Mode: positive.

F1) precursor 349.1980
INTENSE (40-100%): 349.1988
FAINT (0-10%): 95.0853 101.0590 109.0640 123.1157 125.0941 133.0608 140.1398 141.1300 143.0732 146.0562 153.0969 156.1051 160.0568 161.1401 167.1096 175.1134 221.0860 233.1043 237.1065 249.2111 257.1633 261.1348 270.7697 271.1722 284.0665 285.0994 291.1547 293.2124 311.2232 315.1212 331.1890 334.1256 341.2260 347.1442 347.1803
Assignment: Best ion formula, uncertain: C18H30NaO5+. This scan alone may not settle the call. RT = 4.3 min

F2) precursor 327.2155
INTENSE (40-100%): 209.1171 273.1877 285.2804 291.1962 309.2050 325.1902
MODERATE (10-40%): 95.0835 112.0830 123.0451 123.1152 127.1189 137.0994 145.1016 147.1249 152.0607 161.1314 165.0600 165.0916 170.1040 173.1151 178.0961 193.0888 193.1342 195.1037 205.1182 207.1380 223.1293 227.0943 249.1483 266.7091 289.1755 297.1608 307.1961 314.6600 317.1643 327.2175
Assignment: Ion formula C18H31O5+; adduct and structure open. This scan alone may not settle the call. Some main peaks are unassigned, so the spectrum may be mixed. RT = 4.3 min

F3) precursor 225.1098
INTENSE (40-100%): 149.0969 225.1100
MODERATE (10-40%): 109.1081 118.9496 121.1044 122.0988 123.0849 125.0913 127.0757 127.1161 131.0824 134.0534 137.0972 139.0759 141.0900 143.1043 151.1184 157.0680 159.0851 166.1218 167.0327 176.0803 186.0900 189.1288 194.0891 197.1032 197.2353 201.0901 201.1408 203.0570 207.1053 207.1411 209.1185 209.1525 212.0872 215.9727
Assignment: Best ion formula, uncertain: C10H18NaO4+. This ion alone may not settle the call. Some main peaks are unassigned, so the spectrum may be mixed. RT = 4.2 min

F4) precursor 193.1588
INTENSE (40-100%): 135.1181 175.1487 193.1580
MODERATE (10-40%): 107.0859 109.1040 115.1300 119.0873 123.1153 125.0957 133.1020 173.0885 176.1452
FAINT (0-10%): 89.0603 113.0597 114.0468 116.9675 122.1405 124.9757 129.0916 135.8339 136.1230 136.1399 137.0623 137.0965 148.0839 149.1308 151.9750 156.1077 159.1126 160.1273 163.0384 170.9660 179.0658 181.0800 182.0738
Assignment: Ion C13H21O+, likely [M+H]+ of C13H20O; structure open. RT = 4.1 min

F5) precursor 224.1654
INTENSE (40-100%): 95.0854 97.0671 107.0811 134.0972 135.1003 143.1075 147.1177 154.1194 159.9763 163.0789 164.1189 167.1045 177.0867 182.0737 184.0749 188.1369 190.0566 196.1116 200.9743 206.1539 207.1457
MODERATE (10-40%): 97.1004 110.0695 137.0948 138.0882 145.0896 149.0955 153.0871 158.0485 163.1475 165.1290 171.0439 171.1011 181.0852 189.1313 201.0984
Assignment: Neutral losses: H2O to 206.1539. Candidate ion formulas, none certain: C13H22NO2+ 0.70. Top candidate: [M+H]+ of C13H21NO2. If C13H22NO2+: assigned ions: 206.1539 C13H20NO+, 163.1475 C12H19+, 149.0955 C10H13O+, 147.1177 C11H15+, 143.1075 C8H15O2+, 134.0972 C9H12N+, 97.1004 C7H13+, 95.0854 C7H11+. RT = 4.3 min

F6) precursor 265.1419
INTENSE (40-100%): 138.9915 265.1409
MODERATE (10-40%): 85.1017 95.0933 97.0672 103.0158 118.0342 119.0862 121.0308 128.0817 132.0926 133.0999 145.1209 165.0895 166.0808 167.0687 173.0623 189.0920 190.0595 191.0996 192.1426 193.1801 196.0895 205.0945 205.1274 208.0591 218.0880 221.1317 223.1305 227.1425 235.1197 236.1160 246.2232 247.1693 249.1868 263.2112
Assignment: Best ion formula, uncertain: C13H22NaO4+. This ion alone may not settle the call. Some main peaks are unassigned, so the spectrum may be mixed. RT = 4.1 min

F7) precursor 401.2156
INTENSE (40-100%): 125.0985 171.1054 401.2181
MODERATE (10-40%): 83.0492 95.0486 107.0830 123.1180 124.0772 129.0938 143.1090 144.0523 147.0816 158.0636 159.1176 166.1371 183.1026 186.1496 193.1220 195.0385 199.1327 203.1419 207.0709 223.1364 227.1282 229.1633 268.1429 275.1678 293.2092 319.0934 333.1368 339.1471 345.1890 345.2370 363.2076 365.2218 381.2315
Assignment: Best ion formula, uncertain: C20H33O8+. This scan alone may not settle the call. RT = 4.3 min

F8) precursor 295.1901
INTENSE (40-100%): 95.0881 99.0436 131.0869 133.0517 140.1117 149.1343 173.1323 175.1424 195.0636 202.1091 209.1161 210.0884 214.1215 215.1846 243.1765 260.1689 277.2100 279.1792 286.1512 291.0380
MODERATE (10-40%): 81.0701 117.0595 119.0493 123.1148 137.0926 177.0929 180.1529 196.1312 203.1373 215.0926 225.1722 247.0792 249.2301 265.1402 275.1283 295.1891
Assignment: Ion formula C17H27O4+; adduct and structure open. This scan alone may not settle the call. Some main peaks are unassigned, so the spectrum may be mixed. RT = 4.1 min

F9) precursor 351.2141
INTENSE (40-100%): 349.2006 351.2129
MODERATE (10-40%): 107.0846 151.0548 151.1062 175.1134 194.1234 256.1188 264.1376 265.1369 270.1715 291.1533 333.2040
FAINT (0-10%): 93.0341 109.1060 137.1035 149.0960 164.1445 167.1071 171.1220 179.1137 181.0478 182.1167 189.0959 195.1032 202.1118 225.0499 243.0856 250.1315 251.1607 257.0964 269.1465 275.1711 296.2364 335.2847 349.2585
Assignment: Best ion formula, uncertain: C18H32NaO5+. This ion alone may not settle the call. RT = 4.2 min

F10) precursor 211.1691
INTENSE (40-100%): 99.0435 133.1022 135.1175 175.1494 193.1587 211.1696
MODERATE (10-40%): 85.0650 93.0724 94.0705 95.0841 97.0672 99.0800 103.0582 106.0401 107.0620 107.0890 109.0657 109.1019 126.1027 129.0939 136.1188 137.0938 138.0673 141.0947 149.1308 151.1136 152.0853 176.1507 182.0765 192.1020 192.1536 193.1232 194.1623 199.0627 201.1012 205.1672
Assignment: Ion formula C13H23O2+; adduct and structure open. RT = 4.1 min

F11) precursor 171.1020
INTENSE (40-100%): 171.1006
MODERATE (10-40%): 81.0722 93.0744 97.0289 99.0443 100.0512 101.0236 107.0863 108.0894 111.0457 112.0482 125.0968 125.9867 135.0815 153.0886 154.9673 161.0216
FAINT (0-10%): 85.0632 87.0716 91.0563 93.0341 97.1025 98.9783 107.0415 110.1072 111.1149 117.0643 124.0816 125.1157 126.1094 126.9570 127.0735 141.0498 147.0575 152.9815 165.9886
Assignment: Ion formula C9H15O3+; adduct and structure open. RT = 4.1 min

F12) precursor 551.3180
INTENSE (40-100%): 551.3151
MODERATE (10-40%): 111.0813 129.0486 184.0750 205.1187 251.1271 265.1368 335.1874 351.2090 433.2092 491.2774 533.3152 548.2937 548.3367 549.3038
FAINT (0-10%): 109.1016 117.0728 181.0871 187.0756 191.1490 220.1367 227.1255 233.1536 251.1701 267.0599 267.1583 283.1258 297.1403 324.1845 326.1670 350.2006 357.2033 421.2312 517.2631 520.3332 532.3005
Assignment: Best ion formula, uncertain: C26H49NO9P+. What was isolated is the M+1 isotope of that ion. RT = 4.3 min

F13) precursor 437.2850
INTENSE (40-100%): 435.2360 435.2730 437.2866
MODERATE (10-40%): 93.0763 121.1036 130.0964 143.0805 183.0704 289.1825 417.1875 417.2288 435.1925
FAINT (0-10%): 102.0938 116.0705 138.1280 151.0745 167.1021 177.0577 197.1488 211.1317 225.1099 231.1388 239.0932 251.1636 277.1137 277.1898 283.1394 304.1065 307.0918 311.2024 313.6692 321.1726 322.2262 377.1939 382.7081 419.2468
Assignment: Low-mass fragments fit 138.1280 C9H16N+, 130.0964 C5H12N3O+, 116.0705 C5H10NO2+. RT = 4.2 min

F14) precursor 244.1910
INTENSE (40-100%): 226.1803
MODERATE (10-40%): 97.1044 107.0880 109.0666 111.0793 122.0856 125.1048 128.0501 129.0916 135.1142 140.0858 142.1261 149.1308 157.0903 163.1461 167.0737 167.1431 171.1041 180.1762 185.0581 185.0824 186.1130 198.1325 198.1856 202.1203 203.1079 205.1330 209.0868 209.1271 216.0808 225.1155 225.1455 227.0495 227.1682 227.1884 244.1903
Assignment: Ion formula C13H26NO3+; adduct and structure open. Some main peaks are unassigned, so the spectrum may be mixed. RT = 4.3 min

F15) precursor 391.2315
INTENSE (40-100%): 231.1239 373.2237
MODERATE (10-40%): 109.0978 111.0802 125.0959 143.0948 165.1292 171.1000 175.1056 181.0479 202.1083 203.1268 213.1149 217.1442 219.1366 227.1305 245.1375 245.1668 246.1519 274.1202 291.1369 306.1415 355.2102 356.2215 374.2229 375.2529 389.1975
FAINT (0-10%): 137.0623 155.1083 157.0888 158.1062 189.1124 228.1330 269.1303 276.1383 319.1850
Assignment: Best ion formula, uncertain: C20H33F2O5+. This scan alone may not settle the call. RT = 4.1 min

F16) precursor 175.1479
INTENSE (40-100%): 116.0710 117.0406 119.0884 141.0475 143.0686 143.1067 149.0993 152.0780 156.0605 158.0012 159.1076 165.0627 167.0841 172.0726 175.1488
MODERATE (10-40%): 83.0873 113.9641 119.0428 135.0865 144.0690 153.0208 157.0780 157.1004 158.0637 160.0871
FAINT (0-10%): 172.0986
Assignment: Best ion formula, uncertain: C13H19+. This scan alone may not settle the call. Some main peaks are unassigned, so the spectrum may be mixed. RT = 4.1 min

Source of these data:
Sample origin: Homo sapiens
Instrument: maXis
Preparation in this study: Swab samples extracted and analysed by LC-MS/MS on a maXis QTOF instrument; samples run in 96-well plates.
This injection: material: skin of right hand
Study: Amazon skin and environmental samples
